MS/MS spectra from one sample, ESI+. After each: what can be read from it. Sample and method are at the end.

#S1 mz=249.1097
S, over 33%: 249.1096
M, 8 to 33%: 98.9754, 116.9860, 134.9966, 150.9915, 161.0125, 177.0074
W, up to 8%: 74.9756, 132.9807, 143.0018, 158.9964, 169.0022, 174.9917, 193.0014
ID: Ion formula C12H18NaO4+; adduct and structure open. This scan alone may not settle the call. tR 548 s.

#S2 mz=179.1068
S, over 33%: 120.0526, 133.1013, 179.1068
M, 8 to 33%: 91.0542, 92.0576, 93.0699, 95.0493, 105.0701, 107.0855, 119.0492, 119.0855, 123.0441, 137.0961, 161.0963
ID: C11H15O2+; most likely C11H14O2 as [M+H]+. No structure assigned. tR 545 s.
Ranked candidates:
Loliolide, CC1(C)CC(O)CC2(C)OC(=O)C=C12 as [M+H-H2O]+: 19%
4a,7-dimethyl-6,8a-dihydro-5H-chromen-2-one, CC1=CC2OC(=O)C=CC2(C)CC1 as [M+H]+: 4%
other: 77%

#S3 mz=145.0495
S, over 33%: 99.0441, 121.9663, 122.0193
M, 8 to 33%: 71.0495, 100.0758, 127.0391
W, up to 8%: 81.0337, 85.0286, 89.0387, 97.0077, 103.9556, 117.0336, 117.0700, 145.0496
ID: Ion formula C6H9O4+; adduct and structure open. Much of the strong signal is not assigned to this ion. tR 542 s.

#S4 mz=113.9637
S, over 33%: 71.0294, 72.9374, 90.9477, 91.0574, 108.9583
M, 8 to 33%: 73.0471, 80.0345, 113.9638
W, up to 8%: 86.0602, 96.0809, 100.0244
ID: Likely iron adduct ion: FeC2H4NO+. tR 545 s.

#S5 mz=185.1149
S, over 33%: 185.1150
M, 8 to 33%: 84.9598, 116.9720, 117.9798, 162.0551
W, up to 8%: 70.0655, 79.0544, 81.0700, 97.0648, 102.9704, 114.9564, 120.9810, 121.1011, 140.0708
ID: Reads as inorganic or metal-containing ion. This scan alone may not settle the call. tR 545 s.

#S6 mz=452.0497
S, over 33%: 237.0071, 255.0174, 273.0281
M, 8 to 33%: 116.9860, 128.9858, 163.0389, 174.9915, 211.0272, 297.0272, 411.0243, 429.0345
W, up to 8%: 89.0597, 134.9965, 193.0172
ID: Reads as metal adduct ion. tR 535 s.

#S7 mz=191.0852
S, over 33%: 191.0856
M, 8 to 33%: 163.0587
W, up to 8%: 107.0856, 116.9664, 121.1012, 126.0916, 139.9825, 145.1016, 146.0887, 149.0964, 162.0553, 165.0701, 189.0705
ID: Tentative composition C15H11+. May be an in-source fragment. tR 542 s.

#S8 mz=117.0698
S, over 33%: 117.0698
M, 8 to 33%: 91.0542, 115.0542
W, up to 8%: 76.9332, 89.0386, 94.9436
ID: Ion formula C9H9+; adduct and structure open. tR 538 s.

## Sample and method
Instrument: Q Exactive
Study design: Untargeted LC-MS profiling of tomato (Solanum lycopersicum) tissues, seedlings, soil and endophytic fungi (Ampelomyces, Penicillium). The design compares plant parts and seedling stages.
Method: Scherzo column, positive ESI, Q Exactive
Run type: blank
Study: Tomato Endophyte Positive Mode
Accession: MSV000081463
